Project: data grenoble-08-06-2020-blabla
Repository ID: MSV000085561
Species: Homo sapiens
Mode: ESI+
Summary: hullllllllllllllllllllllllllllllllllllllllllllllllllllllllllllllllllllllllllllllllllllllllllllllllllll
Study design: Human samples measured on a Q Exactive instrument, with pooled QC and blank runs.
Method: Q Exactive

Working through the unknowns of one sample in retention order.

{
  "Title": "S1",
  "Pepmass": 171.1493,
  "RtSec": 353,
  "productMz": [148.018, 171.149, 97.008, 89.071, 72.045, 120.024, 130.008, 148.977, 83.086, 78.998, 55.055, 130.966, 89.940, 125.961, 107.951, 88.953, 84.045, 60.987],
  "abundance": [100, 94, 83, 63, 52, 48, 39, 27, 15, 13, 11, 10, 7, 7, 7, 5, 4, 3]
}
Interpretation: Ion C9H19N2O+, likely [M+H]+ of C9H18N2O; structure open. Some main peaks are unassigned, so the spectrum may be mixed.

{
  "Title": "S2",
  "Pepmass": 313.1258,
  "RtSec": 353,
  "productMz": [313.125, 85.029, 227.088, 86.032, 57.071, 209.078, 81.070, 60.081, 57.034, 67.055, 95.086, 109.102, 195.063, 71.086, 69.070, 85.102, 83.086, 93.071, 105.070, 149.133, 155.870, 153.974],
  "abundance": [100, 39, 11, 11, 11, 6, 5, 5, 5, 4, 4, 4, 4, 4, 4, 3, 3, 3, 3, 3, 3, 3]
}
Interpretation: Small ions: 149.133 C11H17+, 109.102 C8H13+, 105.070 C8H9+, 95.086 C7H11+, 93.071 C7H9+, 85.102 C6H13+, 85.029 C4H5O2+, 83.086 C6H11+, 81.070 C6H9+, 71.086 C5H11+, 69.070 C5H9+, 67.055 C5H7+, 60.081 C3H10N+, 57.071 C4H9+, 57.034 C3H5O+. No formula scored well. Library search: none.

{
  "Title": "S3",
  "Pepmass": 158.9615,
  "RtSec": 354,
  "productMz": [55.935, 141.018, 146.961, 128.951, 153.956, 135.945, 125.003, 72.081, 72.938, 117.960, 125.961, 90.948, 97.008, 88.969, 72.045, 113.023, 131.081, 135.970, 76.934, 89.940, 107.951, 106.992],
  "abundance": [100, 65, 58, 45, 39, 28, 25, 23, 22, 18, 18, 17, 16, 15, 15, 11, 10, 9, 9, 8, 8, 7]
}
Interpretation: Likely iron adduct ion: FeC3H5NO3+. Estimated probability 0.97.

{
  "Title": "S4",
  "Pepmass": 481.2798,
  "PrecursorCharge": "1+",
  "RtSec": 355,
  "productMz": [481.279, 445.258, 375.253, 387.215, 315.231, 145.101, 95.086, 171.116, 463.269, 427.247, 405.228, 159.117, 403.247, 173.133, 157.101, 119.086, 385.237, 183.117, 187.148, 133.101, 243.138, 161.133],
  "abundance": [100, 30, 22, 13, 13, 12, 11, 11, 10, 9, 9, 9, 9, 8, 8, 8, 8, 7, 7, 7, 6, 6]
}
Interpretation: Small ions: 173.133 C13H17+, 161.133 C12H17+, 133.101 C10H13+, 119.086 C9H11+, 95.086 C7H11+. No formula scored well. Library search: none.

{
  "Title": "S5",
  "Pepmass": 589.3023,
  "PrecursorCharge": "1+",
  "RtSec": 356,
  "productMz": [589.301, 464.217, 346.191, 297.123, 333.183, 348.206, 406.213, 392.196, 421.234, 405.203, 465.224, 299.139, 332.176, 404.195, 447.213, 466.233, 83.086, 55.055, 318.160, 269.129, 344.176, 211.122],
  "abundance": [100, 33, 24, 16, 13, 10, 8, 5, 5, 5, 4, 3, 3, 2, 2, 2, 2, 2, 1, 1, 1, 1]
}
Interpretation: Ion C33H41N4O6+, likely [M+H]+ of C33H40N4O6; structure open. Estimated probability 0.84.
Peak formulas, by exact mass: 589.301 C33H41N4O6+ precursor; 421.234 C22H33N2O6+; 406.213 C24H28N3O3+; 405.203 C21H29N2O6+; 392.196 C20H28N2O6+•; 348.206 C19H28N2O4+•; 346.191 C19H26N2O4+•; 333.183 C18H25N2O4+; 318.160 C20H20N3O+; 83.086 C6H11+; 55.055 C4H7+
Structure candidates for C33H40N4O6 [M+H]+, most likely first: CC=C1C(=CC2=NC(=Cc3[nH]c(CC4NC(=O)C(CC)=C4C)c(C)c3CCC(=O)O)C(CCC(=O)O)=C2C)NC(=O)C1C (in silico): 0.10; not listed: 0.90

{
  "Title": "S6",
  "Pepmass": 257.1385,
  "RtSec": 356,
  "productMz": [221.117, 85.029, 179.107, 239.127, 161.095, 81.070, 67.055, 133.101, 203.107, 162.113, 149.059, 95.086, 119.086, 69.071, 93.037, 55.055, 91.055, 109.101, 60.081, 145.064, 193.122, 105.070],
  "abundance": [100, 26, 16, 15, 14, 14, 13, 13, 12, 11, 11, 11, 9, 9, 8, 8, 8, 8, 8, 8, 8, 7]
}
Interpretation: Ion C13H21O5+, likely [M+H]+ of C13H20O5; structure open. Estimated probability 0.87.
Peak formulas, by exact mass: 221.117 C13H17O3+ (loss of 2 H2O); 203.107 C13H15O2+ (loss of 3 H2O); 193.122 C12H17O2+ (loss of CH2O2 + H2O); 179.107 C11H15O2+ (loss of C2H6O3); 133.101 C10H13+; 119.086 C9H11+; 109.101 C8H13+; 105.070 C8H9+; 95.086 C7H11+; 91.055 C7H7+; 85.029 C4H5O2+; 81.070 C6H9+; 69.071 C5H9+; 67.055 C5H7+; 55.055 C4H7+

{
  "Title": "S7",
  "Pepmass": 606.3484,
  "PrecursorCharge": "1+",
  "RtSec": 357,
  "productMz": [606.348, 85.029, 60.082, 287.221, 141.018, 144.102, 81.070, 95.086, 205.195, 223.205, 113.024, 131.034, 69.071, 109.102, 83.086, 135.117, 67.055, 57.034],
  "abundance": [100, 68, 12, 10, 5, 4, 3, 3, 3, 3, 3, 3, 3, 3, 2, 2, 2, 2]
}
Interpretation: Ion formula probably C29H52NO12+. Estimated probability 0.85.
Peak formulas, by exact mass: 606.348 C29H52NO12+ precursor; 205.195 C15H25+; 144.102 C7H14NO2+; 141.018 C6H5O4+; 131.034 C5H7O4+; 113.024 C5H5O3+; 95.086 C7H11+; 85.029 C4H5O2+; 81.070 C6H9+; 69.071 C5H9+; 60.082 C3H10N+

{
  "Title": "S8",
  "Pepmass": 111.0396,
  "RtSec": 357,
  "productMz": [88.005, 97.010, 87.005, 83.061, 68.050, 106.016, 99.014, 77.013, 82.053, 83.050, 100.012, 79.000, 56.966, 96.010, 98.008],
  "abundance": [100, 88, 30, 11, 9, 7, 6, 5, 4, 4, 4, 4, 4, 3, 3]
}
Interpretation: No formula scored well. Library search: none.

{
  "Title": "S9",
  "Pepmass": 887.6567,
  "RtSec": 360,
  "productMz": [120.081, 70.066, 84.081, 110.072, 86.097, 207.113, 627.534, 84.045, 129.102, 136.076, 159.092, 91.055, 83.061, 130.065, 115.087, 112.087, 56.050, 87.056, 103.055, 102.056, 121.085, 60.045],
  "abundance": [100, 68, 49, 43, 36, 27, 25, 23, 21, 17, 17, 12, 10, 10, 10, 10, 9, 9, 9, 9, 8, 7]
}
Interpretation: Small ions: 136.076 C8H10NO+, 130.065 C9H8N+, 129.102 C6H13N2O+, 120.081 C8H10N+, 115.087 C5H11N2O+, 112.087 C5H10N3+, 110.072 C5H8N3+, 103.055 C8H7+, 102.056 C4H8NO2+, 91.055 C7H7+, 87.056 C3H7N2O+, 86.097 C5H12N+, 84.081 C5H10N+, 84.045 C4H6NO+, 83.061 C4H7N2+, 70.066 C4H8N+. No formula scored well. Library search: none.

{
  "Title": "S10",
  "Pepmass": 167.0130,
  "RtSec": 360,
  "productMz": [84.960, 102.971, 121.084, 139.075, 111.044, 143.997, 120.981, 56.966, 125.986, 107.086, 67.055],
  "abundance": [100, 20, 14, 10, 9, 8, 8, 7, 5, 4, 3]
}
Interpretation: Reads as inorganic or metal-containing ion. Estimated probability 0.80.

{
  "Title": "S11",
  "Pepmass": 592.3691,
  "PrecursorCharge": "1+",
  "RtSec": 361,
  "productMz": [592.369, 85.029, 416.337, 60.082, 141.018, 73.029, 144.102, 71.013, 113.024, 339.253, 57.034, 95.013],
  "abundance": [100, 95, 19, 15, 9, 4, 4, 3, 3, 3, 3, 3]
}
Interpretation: Ion C29H54NO11+, likely [M+H]+ of C29H53NO11; structure open. Estimated probability 0.85.
Peak formulas, by exact mass: 592.369 C29H54NO11+ precursor; 144.102 C7H14NO2+; 141.018 C6H5O4+; 85.029 C4H5O2+; 73.029 C3H5O2+; 60.082 C3H10N+
Structure candidates for C29H53NO11 [M+H]+, most likely first: C[N+](C)(C)CC(CC(=O)[O-])OC(=O)CCCCCCCCCCCCCCCOC1OC(C(=O)O)C(O)C(O)C1O (in silico): 0.17; not listed: 0.83

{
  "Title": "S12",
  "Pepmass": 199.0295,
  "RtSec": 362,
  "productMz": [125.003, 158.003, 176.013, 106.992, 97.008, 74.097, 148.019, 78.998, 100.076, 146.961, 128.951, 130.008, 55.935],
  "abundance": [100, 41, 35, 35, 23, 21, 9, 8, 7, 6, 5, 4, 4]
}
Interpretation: No formula scored well. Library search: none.

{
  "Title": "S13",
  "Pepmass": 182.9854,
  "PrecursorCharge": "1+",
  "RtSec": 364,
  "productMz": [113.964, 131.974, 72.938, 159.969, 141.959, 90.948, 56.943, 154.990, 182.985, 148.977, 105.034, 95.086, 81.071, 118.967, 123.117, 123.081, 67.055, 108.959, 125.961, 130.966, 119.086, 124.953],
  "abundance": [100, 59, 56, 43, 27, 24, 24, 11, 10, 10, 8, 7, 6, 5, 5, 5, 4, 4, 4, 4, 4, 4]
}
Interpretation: Reads as inorganic or metal-containing ion. A better scan would help confirm this. Estimated probability 0.78.

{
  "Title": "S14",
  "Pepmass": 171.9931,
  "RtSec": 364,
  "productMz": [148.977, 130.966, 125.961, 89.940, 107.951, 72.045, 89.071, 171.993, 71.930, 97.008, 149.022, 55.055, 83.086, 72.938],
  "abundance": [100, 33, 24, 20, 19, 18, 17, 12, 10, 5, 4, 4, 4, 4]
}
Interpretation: Reads as inorganic or metal-containing ion. Estimated probability 0.80.

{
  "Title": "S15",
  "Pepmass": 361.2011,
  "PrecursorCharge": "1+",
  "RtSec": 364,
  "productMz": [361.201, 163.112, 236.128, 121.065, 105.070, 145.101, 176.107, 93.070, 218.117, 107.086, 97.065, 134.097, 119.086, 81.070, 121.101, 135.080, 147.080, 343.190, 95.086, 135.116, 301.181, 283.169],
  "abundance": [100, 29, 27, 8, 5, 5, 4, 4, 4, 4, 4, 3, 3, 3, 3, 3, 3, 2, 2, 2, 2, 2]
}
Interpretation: Tentatively Cortisone, CC12CCC(=O)C=C1CCC1C2C(=O)CC2(C)C1CCC2(O)C(=O)CO or a related isomer (C21H28O5, [M+H]+). Class: Steroids and steroid derivatives. Estimated probability 0.58.
Peak formulas, by exact mass: 361.201 C21H29O5+ precursor; 301.181 C19H25O3+ (loss of C2H4O2); 163.112 C11H15O+; 147.080 C10H11O+; 145.101 C11H13+; 135.116 C10H15+; 135.080 C9H11O+; 121.101 C9H13+; 121.065 C8H9O+; 119.086 C9H11+; 107.086 C8H11+; 105.070 C8H9+; 97.065 C6H9O+; 95.086 C7H11+; 93.070 C7H9+; 81.070 C6H9+
Structure candidates for C21H28O5 [M+H]+, most likely first: Cortisone, CC12CCC(=O)C=C1CCC1C2C(=O)CC2(C)C1CCC2(O)C(=O)CO: 0.28; COC1(C(=O)CO)CCC2C3CCC4=CC(=O)CCC4(C)C3C(=O)CC21: 0.07; CC12CCC(=O)CC1=CCC1C2C2CC3(C(O)O2)C(C(=O)CO)CCC13: 0.07; CC12CCC(=O)C=C1CCC1C2C(O)CC2(C)C1CC1OC12C(=O)CO: 0.06; not listed: 0.52

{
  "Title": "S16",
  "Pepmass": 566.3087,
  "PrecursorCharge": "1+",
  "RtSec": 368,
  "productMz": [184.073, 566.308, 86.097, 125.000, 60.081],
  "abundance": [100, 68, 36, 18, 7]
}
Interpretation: Small ions: 86.097 C5H12N+, 60.081 C3H10N+. Formula candidates: C26H49NO10P+ 0.50; C31H45NNaO7+ 0.34. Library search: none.

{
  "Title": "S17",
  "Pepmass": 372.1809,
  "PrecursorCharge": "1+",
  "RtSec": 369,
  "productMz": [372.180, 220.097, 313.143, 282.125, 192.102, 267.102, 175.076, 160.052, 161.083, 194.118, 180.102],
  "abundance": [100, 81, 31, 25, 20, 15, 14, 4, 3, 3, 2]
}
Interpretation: Ion C21H26NO5+, likely [M+H]+ of C21H25NO5; structure open. Estimated probability 0.82.
Peak formulas, by exact mass: 372.180 C21H26NO5+ precursor; 267.102 C17H15O3+; 220.097 C12H14NO3+; 192.102 C11H14NO2+; 175.076 C11H11O2+
Structure candidates for C21H25NO5 [M+H]+, most likely first: COc1ccc(CC2c3cc(OC)c(OC)cc3CC(=O)N2C)cc1OC: 0.25; COc1cc2c(cc1O)C(Cc1ccc(OC)c(OC)c1)N(C(C)=O)CC2: 0.07; COc1cc2c(cc1O)CCN(C(C)=O)C2Cc1ccc(OC)c(OC)c1: 0.03; not listed: 0.65

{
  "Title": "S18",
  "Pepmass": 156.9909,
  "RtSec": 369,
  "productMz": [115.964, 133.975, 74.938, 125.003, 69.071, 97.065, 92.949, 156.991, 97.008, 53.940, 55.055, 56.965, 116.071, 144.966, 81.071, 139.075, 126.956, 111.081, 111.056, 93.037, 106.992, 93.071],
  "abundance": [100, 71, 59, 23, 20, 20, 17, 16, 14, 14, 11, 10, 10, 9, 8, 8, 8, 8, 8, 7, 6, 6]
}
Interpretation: Reads as inorganic or metal-containing ion. Estimated probability 0.80.

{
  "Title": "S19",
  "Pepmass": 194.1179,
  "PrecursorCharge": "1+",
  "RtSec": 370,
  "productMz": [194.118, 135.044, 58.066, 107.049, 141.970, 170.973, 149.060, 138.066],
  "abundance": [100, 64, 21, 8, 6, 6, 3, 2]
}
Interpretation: [M]+ of C11H16NO2; best candidate, uncertain: (4-carboxyphenyl)methyl-trimethylazanium, C[N+](C)(C)Cc1ccc(C(=O)O)cc1. Estimated probability 0.56.
Peak formulas, by exact mass: 194.118 C11H16NO2+ precursor; 149.060 C9H9O2+ (loss of C2H7N); 135.044 C8H7O2+ (loss of C3H9N); 107.049 C7H7O+ (loss of C4H9NO); 58.066 C3H8N+
Structure candidates for C11H16NO2 [M]+, most likely first: (4-carboxyphenyl)methyl-trimethylazanium, C[N+](C)(C)Cc1ccc(C(=O)O)cc1: 0.56; (3-carboxyphenyl)methyl-trimethylazanium, C[N+](C)(C)Cc1cccc(C(=O)O)c1: 0.06; not listed: 0.38

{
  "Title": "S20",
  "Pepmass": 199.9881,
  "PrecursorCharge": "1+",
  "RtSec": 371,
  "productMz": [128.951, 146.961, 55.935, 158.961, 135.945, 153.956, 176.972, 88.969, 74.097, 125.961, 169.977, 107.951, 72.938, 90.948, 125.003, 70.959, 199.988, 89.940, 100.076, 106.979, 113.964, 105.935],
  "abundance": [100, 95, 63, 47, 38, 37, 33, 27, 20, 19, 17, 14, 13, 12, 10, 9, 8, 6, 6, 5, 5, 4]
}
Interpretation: Reads as inorganic or metal-containing ion. Estimated probability 0.80.

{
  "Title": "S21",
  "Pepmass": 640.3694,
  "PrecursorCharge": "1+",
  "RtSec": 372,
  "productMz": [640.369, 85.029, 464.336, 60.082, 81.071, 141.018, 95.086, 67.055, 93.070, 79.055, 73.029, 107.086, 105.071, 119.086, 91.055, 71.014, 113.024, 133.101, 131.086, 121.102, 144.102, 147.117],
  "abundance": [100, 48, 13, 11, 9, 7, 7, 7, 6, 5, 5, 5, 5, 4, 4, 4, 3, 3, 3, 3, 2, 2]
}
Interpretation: Ion C33H54NO11+, likely [M+H]+ of C33H53NO11; structure open. Estimated probability 0.86.
Peak formulas, by exact mass: 640.369 C33H54NO11+ precursor; 147.117 C11H15+; 144.102 C7H14NO2+; 141.018 C6H5O4+; 133.101 C10H13+; 131.086 C10H11+; 121.102 C9H13+; 119.086 C9H11+; 113.024 C5H5O3+; 107.086 C8H11+; 105.071 C8H9+; 95.086 C7H11+; 93.070 C7H9+; 91.055 C7H7+; 85.029 C4H5O2+; 81.071 C6H9+; 79.055 C6H7+; 73.029 C3H5O2+; 71.014 C3H3O2+; 67.055 C5H7+; 60.082 C3H10N+
Structure candidates for C33H53NO11 [M+H]+, most likely first: C[N+](C)(C)CC(CC(=O)[O-])OC(=O)CCCC=CCC=CCC=CCC=CCCCCCOC1OC(C(=O)O)C(O)C(O)C1O (in silico): 0.14; not listed: 0.86

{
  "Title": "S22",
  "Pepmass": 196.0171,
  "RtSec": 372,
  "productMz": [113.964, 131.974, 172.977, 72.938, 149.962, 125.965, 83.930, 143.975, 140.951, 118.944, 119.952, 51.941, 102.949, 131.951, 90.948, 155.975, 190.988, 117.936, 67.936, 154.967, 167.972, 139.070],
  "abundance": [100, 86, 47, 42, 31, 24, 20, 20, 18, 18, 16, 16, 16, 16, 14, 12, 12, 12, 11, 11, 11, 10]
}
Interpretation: Reads as inorganic or metal-containing ion. Estimated probability 0.80.
